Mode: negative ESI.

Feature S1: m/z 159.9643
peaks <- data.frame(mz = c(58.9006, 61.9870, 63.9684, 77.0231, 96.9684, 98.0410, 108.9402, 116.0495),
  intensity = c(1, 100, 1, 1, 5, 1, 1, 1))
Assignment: Probably not a sample metabolite as such: salt cluster ion, H3NO7P-. A better scan would help confirm this. (p = 0.94). Elutes at 560 s. Collision energy 30.

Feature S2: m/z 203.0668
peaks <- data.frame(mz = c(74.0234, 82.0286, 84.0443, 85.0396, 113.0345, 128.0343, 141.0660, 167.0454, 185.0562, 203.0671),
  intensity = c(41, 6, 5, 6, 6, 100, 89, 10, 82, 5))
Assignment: Tentative composition C7H11N2O5-. This spectrum alone may not be enough to confirm it. (p = 0.57). Elutes at 559 s. Collision energy 30.
Peak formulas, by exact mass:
- 203.0671 C7H11N2O5- (precursor)
- 185.0562 C7H9N2O4- (loss of H2O)
- 167.0454 C7H7N2O3- (loss of 2 H2O)
- 141.0660 C6H9N2O2- (loss of CH2O3)
- 128.0343 C5H6NO3- (loss of C2H5NO2)
- 113.0345 C4H5N2O2- (loss of C3H6O3)
- 85.0396 C3H5N2O- (loss of C4H6O4)
- 84.0443 C4H6NO- (loss of C3H5NO4)
- 82.0286 C4H4NO- (loss of C3H7NO4)
- 74.0234 C2H4NO2- (loss of C5H7NO3)

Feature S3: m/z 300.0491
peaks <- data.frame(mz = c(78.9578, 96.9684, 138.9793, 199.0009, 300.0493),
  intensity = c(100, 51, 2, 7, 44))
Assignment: Tentatively N-Acetyl-D-Glucosamine 6-Phosphate, CC(=O)NC1C(O)OC(COP(=O)(O)O)C(O)C1O (C8H16NO9P, [M-H]-). Class: Organooxygen compounds. (p = 0.61). Elutes at 560 s. Collision energy 30.
Peak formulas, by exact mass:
- 300.0493 C8H15NO9P- (precursor)
- 199.0009 C4H8O7P- (loss of C4H7NO2)
- 96.9684 H2O4P-
- 78.9578 O3P-
Chance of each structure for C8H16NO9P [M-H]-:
- N-Acetyl-D-Glucosamine 6-Phosphate, CC(=O)NC1C(O)OC(COP(=O)(O)O)C(O)C1O 0.61
- CC(=O)NC(C=O)C(O)C(O)C(O)COP(=O)(O)O 0.07
- other 0.32

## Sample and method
Source: Arabidopsis thaliana
Instrument: Thermo Q Exactive HF hybrid Orbitrap
Preparation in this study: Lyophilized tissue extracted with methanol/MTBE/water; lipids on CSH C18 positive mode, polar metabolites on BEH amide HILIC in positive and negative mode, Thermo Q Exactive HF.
Material: plant tissue
Method: HILIC amide, negative mode
Data set: Arabidopsis Nit1 knockout metabolomics
Repository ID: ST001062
